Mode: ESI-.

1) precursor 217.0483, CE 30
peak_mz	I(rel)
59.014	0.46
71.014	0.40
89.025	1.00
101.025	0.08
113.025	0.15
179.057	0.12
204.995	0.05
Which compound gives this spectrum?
Formula candidates: C5H14O7P- (score 0.47, explains 84%). The spectrum may be mixed. RT = 0.8 min

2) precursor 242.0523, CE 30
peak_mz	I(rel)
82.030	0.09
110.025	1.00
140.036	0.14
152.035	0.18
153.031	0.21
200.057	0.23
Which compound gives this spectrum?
Formula candidates: C6H12NO9- (score 0.30, explains 43%). RT = 0.9 min

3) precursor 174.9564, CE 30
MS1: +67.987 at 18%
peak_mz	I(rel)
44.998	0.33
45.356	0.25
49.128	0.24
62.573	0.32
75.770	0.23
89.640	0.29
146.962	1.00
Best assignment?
Best ion formula, uncertain: CH5O6P2-. A better scan would help confirm this. Some main peaks are unassigned, so the spectrum may be mixed. RT = 0.9 min

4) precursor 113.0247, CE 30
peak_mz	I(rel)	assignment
44.998	1.00	CHO2- (loss of C4H4O)
Identity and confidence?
Ion C5H5O3-, likely [M-H]- of C5H6O3; structure open. A better scan would help confirm this. The spectrum may be mixed. RT = 0.9 min.
Candidates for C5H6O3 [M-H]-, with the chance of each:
2-oxopent-4-enoate, C=CCC(=O)C(=O)O: 10%
3-methyl-2-oxobut-3-enoic acid, C=C(C)C(=O)C(=O)O: 5%
other: 85%

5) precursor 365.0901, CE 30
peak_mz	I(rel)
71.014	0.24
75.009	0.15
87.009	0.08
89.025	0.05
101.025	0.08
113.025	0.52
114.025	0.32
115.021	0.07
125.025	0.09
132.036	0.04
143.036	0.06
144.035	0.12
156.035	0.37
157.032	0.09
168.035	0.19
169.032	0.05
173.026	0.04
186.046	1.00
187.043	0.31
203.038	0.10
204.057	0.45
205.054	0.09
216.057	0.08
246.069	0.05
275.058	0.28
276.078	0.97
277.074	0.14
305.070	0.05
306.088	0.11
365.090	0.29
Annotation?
No annotation. RT = 0.8 min

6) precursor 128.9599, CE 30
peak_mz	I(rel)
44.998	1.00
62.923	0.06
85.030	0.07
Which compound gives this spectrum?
Best ion formula, uncertain: CH3O3S2-. The selected precursor is its M+2 isotope peak. The spectrum may be mixed. RT = 0.9 min

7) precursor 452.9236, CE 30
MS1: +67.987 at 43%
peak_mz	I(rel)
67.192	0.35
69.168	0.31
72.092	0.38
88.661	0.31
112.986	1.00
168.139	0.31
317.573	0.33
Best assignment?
Likely inorganic or metal-containing ion. A better scan would help confirm this. RT = 0.9 min

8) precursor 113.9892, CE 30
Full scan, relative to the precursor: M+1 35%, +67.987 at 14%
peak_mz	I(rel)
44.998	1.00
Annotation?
Ion formula C2F3O2-; adduct and structure open. The selected precursor is its M+1 isotope peak. RT = 0.9 min

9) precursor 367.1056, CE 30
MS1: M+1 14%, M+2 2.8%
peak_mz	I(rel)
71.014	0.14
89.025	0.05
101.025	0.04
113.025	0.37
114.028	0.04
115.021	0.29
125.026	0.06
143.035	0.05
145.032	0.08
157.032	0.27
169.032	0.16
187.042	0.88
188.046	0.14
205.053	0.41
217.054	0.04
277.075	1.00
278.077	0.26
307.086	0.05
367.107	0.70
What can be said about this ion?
Losses from the precursor: C6H10O5 to 205.053, C6H12O6 to 187.042. RT = 0.8 min

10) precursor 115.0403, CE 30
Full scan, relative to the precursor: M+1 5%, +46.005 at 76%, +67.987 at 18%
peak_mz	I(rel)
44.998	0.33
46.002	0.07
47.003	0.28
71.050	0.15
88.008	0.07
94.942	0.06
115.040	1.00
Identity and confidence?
Ion C5H7O3-, likely [M-H]- of C5H8O3; structure open. RT = 0.9 min

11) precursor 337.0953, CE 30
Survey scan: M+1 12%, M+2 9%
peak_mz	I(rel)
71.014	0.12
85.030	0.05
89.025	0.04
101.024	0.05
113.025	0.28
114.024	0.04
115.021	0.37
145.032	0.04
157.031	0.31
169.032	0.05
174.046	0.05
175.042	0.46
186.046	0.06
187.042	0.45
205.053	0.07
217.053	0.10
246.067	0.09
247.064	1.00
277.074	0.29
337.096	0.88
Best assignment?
Losses from the precursor: C2H4O2 to 277.074, C6H10O5 to 175.042, C6H12O6 to 157.031. RT = 0.8 min

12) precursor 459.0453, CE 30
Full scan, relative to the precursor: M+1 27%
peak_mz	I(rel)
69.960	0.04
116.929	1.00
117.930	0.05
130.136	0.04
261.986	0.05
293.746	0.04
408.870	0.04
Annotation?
Likely inorganic or metal-containing ion. RT = 0.8 min

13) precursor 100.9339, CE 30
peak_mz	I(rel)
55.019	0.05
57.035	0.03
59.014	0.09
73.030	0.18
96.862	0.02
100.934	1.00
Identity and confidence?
Unassigned. RT = 0.9 min

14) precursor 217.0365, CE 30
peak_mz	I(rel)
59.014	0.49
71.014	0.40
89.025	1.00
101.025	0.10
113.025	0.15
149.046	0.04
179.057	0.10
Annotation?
Formula candidates: C8H9O7- (score 0.60, explains 82%). If right, neutral C8H10O7, [M-H]-. If C8H9O7-: assigned ions: 113.025 C5H5O3-, 101.025 C4H5O3-, 89.025 C3H5O3-, 71.014 C3H3O2-, 59.014 C2H3O2-. The spectrum may be mixed. RT = 0.8 min

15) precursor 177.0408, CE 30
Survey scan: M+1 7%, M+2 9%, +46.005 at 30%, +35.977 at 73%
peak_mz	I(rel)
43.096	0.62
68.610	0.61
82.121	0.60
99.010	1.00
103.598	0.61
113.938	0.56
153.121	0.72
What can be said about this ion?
Ion formula C6H9O6-; adduct and structure open. This ion alone may not settle the call. Some main peaks are unassigned, so the spectrum may be mixed. RT = 0.9 min

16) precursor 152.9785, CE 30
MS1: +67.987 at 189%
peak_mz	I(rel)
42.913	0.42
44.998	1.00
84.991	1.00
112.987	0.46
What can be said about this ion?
Reads as salt cluster ion (C2HO3F3Na-). A better scan would help confirm this. RT = 0.9 min

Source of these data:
Acquired on: Thermo Orbitrap Exploris 120
Study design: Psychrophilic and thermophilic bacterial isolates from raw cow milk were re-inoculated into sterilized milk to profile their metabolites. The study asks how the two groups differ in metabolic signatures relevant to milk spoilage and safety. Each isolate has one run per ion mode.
Material: sterilized milk culture
Method: negative ion mode
Treatment: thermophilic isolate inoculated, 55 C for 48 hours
Group: thermophile
Strain: isolate CR2
Data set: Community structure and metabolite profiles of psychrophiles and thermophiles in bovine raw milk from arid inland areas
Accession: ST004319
